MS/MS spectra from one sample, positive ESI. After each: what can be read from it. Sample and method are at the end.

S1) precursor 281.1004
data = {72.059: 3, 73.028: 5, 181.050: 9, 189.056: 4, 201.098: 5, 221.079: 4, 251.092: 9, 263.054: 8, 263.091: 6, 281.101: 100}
Best ion formula, uncertain: C10H13N6O4+. This scan alone may not settle the call. tR 47 s.

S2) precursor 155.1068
data = {71.050: (22, "C4H7O+ loss of C5H8O"), 81.070: (27, "C6H9+ loss of C3H6O2"), 95.049: (51, "C6H7O+ loss of C3H8O"), 95.086: (39, "C7H11+ loss of C2H4O2"), 97.065: (83, "C6H9O+ loss of C3H6O"), 99.044: (70, "C5H7O2+ loss of C4H8"), 109.065: (30, "C7H9O+ loss of C2H6O"), 109.101: (20, "C8H13+ loss of CH2O2"), 111.044: (60, "C6H7O2+ loss of C3H8"), 113.964: 32, 123.044: 25, 137.096: (22, "C9H13O+ loss of H2O"), 140.047: 80, 155.107: (100, "C9H15O2+ precursor")}
Ion C9H15O2+, likely [M+H]+ of C9H14O2; structure open. (p = 0.84). tR 64 s.

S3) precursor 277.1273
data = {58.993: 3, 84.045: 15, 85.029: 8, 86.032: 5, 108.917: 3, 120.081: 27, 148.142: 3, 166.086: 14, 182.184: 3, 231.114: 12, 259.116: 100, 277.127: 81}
Mass differences fit H2O to 259.116. Fragments with one fitting formula: 120.081 C8H10N+, 85.029 C4H5O2+, 84.045 C4H6NO+. Commonly read as 120.081 (phenylalanine immonium), though other structures fit. tR 56 s.

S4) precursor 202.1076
data = {81.070: (9, "C6H9+ loss of C3H7NO4"), 86.060: (64, "C4H8NO+ loss of C5H8O3"), 87.044: (40, "C4H7O2+ loss of C5H9NO2"), 98.060: (7, "C5H8NO+ loss of C4H8O3"), 99.044: (31, "C5H7O2+ loss of C4H9NO2"), 104.071: (6, "C4H10NO2+ loss of C5H6O2"), 116.107: (14, "C6H14NO+ loss of C3H2O3"), 125.060: (7, "C7H9O2+ loss of C2H7NO2"), 149.060: (6, "C9H9O2+ loss of 2 H2O + NH3"), 167.070: (8, "C9H11O3+ loss of H2O + NH3"), 184.133: 100, 185.080: (9, "C9H13O4+ loss of NH3"), 194.803: 6, 202.108: (9, "C9H16NO4+ precursor")}
Best ion formula, uncertain: C9H16NO4+. Likely class: Carboxylic acids and derivatives. (p = 0.83). tR 43 s.

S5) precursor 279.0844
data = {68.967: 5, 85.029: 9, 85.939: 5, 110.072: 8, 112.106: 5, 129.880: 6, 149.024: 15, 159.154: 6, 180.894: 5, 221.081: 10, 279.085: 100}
Best ion formula, uncertain: C12H16NaO6+. tR 63 s.

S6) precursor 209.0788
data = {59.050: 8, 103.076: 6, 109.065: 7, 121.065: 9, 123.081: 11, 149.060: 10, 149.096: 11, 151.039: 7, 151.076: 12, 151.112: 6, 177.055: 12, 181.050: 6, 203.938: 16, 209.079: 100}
Fragments with one fitting formula: 123.081 C8H11O+, 109.065 C7H9O+, 103.076 C5H11O2+, 59.050 C3H7O+. tR 63 s.

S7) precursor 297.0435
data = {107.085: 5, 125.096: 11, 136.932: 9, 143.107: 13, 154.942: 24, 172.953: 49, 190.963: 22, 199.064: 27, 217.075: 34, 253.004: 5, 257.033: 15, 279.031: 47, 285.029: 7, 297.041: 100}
Fragments with one fitting formula: 107.085 C8H11+. tR 43 s.

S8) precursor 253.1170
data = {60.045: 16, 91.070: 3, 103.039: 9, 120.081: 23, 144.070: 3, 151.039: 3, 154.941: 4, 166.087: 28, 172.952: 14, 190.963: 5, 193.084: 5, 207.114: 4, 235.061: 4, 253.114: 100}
Fragments with one fitting formula: 166.087 C9H12NO2+, 120.081 C8H10N+, 103.039 C4H7O3+, 60.045 C2H6NO+. Commonly read as 120.081 (phenylalanine immonium), though other structures fit. tR 44 s.

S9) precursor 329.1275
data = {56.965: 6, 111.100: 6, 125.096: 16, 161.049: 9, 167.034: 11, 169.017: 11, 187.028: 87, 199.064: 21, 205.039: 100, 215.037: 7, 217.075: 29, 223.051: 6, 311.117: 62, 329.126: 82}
Candidate ion formulas, none certain: C12H27O6P2+, score 0.41. Mass differences fit H2O to 311.117. Fragments with one fitting formula: 125.096 C8H13O+. tR 45 s.

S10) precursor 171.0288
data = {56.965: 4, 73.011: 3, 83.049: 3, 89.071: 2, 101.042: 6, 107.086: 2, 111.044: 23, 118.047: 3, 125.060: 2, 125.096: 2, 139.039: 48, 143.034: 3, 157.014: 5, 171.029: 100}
Best ion formula, uncertain: C7H7O5+. This spectrum alone may not be enough to confirm it. tR 51 s.

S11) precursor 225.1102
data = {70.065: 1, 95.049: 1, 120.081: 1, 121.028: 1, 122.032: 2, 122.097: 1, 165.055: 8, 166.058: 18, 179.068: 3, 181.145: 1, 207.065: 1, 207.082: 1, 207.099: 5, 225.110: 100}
Best ion formula, uncertain: C10H18NaO4+. This spectrum alone may not be enough to confirm it. tR 41 s.

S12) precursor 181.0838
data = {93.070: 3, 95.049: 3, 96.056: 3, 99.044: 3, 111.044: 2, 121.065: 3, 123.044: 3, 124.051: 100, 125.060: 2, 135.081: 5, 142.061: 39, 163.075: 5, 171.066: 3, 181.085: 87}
Composition C8H14NaO3+; not identified further. Another ion of the same compound would help confirm this. tR 54 s.

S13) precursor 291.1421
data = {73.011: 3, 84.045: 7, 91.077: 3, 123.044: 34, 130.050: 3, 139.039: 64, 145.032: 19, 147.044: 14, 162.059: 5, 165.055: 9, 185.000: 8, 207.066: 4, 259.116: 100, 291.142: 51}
Candidate ion formulas, none certain: C11H24NaO7+, score 0.27. Mass differences fit CH4O to 259.116. Fragments with one fitting formula: 123.044 C7H7O2+, 84.045 C4H6NO+. tR 53 s.

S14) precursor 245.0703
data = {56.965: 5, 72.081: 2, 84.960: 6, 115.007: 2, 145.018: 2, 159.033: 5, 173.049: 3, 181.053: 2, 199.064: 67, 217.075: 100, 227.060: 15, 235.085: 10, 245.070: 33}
Likely metal adduct ion. (p = 0.85). tR 42 s.

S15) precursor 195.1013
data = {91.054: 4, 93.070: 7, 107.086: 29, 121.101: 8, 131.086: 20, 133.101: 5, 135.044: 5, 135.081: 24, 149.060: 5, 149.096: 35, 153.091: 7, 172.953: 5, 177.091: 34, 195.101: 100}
Mass differences fit H2O to 177.091, CH2O2 to 149.096, C2H4O2 to 135.081, CH2O2 + H2O to 131.086. Fragments with one fitting formula: 149.096 C10H13O+, 135.081 C9H11O+, 133.101 C10H13+, 131.086 C10H11+, 121.101 C9H13+, 107.086 C8H11+, 93.070 C7H9+, 91.054 C7H7+. tR 66 s.

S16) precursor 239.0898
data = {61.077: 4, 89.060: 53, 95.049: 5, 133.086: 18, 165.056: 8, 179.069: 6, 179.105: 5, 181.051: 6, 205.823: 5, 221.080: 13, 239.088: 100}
Candidate ion formulas, none certain: C6H16N4O4P+, score 0.35. Mass differences fit H2O to 221.080, C2H4O2 to 179.069. Fragments with one fitting formula: 133.086 C6H13O3+, 95.049 C6H7O+, 89.060 C4H9O2+, 61.077 C2H9N2+. Commonly read as 133.086 (polyethylene glycol unit), 89.060 (polyethylene glycol unit), though other structures fit. tR 60 s.

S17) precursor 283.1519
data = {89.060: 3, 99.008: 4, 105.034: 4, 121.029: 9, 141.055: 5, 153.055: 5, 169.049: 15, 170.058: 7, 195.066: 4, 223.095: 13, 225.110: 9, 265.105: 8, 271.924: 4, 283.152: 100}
Fragments with one fitting formula: 89.060 C4H9O2+. Commonly read as 89.060 (polyethylene glycol unit), though other structures fit. tR 46 s.

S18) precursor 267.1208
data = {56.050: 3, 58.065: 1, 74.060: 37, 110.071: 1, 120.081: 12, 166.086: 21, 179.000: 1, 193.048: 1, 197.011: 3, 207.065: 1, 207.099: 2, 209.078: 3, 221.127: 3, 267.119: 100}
Fragments with one fitting formula: 120.081 C8H10N+, 74.060 C3H8NO+, 56.050 C3H6N+. Commonly read as 120.081 (phenylalanine immonium), though other structures fit. tR 58 s.

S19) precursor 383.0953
data = {85.028: (12, "C4H5O2+"), 97.028: (24, "C5H5O2+"), 103.089: 5, 126.833: 5, 143.070: (12, "C7H11O3+"), 167.201: 6, 185.042: (20, "C6H10NaO5+ loss of C9H10O5"), 203.094: 6, 204.981: 5, 221.042: (19, "C9H10NaO5+ loss of C6H10O5"), 230.841: 6, 257.954: 6, 353.092: 8, 383.094: (100, "C15H20NaO10+ precursor")}
Best ion formula, uncertain: C15H20NaO10+. (p = 0.80). tR 42 s.
Candidates for C15H20O10 [M+Na]+, with the chance of each: Glucosyringic acid, COc1cc(C(=O)O)cc(OC)c1OC1OC(CO)C(O)C(O)C1O, p=0.08; COc1cc(C(=O)OC2OC(CO)C(O)C(O)C2O)cc(O)c1OC, p=0.05; COc1cc(C(=O)O)cc(CO)c1OC1OC(CO)C(O)C(O)C1O, p=0.03; other, p=0.84

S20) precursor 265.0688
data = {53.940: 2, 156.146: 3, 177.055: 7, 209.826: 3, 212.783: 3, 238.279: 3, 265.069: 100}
Composition C11H14NaO6+; not identified further. Another ion of the same compound would help confirm this. tR 56 s.

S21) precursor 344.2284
data = {58.969: 5, 68.930: 6, 70.065: 6, 87.044: (100, "C4H7O2+"), 89.060: (8, "C4H9O2+"), 131.071: (6, "C6H11O3+"), 157.086: (9, "C8H13O3+ loss of C6H21NO5"), 164.079: 6, 175.097: (32, "C8H15O4+ loss of C6H19NO4"), 251.020: 6, 263.149: (15, "C12H23O6+ loss of C2H11NO2"), 333.928: 6}
[M+NH4]+ of C14H30O8; best candidate, uncertain: heptaethylene glycol, OCCOCCOCCOCCOCCOCCOCCO. (p = 0.66). tR 66 s.
Candidates for C14H30O8 [M+NH4]+, with the chance of each: heptaethylene glycol, OCCOCCOCCOCCOCCOCCOCCO, p=0.66; other, p=0.34

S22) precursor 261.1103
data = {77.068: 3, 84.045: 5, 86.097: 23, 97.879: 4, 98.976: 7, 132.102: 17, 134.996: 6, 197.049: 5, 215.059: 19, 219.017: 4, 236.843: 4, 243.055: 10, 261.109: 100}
Fragments with one fitting formula: 132.102 C6H14NO2+, 86.097 C5H12N+, 84.045 C4H6NO+. Commonly read as 86.097 (leucine or isoleucine immonium), 84.045 (glutamate or glutamine fragment), though other structures fit. tR 58 s.

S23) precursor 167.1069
data = {79.055: (26, "C6H7+ loss of C4H8O2"), 81.070: (32, "C6H9+ loss of C4H6O2"), 93.070: (23, "C7H9+ loss of C3H6O2"), 97.101: (21, "C7H13+ loss of C3H2O2"), 107.049: (24, "C7H7O+ loss of C3H8O"), 107.086: (66, "C8H11+ loss of C2H4O2"), 109.065: (92, "C7H9O+ loss of C3H6O"), 121.065: (33, "C8H9O+ loss of C2H6O"), 121.101: (29, "C9H13+ loss of CH2O2"), 125.060: (39, "C7H9O2+ loss of C3H6"), 125.096: (48, "C8H13O+ loss of C2H2O"), 149.060: 70, 149.096: (45, "C10H13O+ loss of H2O"), 167.107: (100, "C10H15O2+ precursor")}
Ion C10H15O2+, likely [M+H]+ of C10H14O2; structure open. (p = 0.84). tR 54 s.

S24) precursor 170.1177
data = {56.050: (12, "C3H6N+ loss of C6H10O2"), 56.965: 16, 93.070: (53, "C7H9+ loss of C2H7NO2"), 107.086: (24, "C8H11+ loss of CH5NO2"), 111.044: (14, "C6H7O2+ loss of C3H9N"), 124.084: 14, 135.081: (37, "C9H11O+ loss of H2O + NH3"), 137.018: 19, 139.039: 17, 142.058: 45, 152.079: 13, 152.107: (100, "C9H14NO+ loss of H2O"), 155.035: 20, 170.118: (98, "C9H16NO2+ precursor")}
Ion C9H16NO2+, likely [M+H]+ of C9H15NO2; structure open. (p = 0.71). tR 61 s.
Candidates for C9H15NO2 [M+H]+, with the chance of each: 1-(aminomethyl)-5-methyl-8-oxabicyclo[3.2.1]octan-3-one, CC12CCC(CN)(CC(=O)C1)O2, p=0.08; NCC1(CC(=O)O)CC=CCC1 (in silico), p=0.06; other, p=0.86

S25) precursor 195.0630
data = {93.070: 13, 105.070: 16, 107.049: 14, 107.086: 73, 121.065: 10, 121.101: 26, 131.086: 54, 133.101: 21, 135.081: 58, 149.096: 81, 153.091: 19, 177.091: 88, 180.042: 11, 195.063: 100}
Best ion formula, uncertain: C8H12NaO4+. tR 64 s.

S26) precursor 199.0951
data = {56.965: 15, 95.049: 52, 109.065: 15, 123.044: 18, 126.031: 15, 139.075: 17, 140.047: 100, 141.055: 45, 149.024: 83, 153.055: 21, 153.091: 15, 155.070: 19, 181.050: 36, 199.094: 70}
Fragments with one fitting formula: 155.070 C8H11O3+, 153.055 C8H9O3+, 141.055 C7H9O3+, 123.044 C7H7O2+, 109.065 C7H9O+, 95.049 C6H7O+. tR 42 s.

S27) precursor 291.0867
data = {119.049: 3, 123.044: (49, "C7H7O2+ loss of C8H8O4"), 139.039: (100, "C7H7O3+ loss of C8H8O3"), 145.032: 9, 147.044: (18, "C9H7O2+ loss of C6H8O4"), 151.039: 3, 161.060: 4, 162.059: 3, 165.055: (20, "C9H9O3+ loss of C6H6O3"), 179.071: 3, 185.000: 2, 207.065: (9, "C11H11O4+ loss of C4H4O2"), 259.116: 49, 291.087: (9, "C15H15O6+ precursor")}
Likely epicatechin, Oc1cc(O)c2c(c1)OC(c1ccc(O)c(O)c1)C(O)C2 (C15H14O6, [M+H]+). (p = 0.82). tR 58 s.
Candidates for C15H14O6 [M+H]+, with the chance of each: epicatechin, Oc1cc(O)c2c(c1)OC(c1ccc(O)c(O)c1)C(O)C2, p=0.82; other, p=0.18

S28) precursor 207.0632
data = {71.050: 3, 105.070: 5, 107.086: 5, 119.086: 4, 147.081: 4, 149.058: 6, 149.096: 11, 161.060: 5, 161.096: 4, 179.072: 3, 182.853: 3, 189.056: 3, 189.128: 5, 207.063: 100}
Composition C9H12NaO4+; not identified further. Another ion of the same compound would help confirm this. tR 48 s.

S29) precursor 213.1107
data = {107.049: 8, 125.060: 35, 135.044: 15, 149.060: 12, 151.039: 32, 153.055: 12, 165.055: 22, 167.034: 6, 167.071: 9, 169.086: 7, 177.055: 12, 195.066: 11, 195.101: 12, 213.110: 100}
Best ion formula, uncertain: C9H18NaO4+. This spectrum alone may not be enough to confirm it. tR 59 s.

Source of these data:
Organism: Homo sapiens
Instrument: Q Exactive
Study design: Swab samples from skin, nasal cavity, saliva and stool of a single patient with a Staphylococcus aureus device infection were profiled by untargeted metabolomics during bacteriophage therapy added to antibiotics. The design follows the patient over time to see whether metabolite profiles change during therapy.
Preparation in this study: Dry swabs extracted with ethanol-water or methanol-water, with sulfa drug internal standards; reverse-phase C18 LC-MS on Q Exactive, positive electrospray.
Sample: extract: methanol-water (4:1); material: saliva swab; time: day 8; clinical group: Staphylococcus aureus device infection; method: C18 reverse phase, positive ESI, Q Exactive; treatment: bacteriophage therapy with antibiotics
Title: Bacteriophage
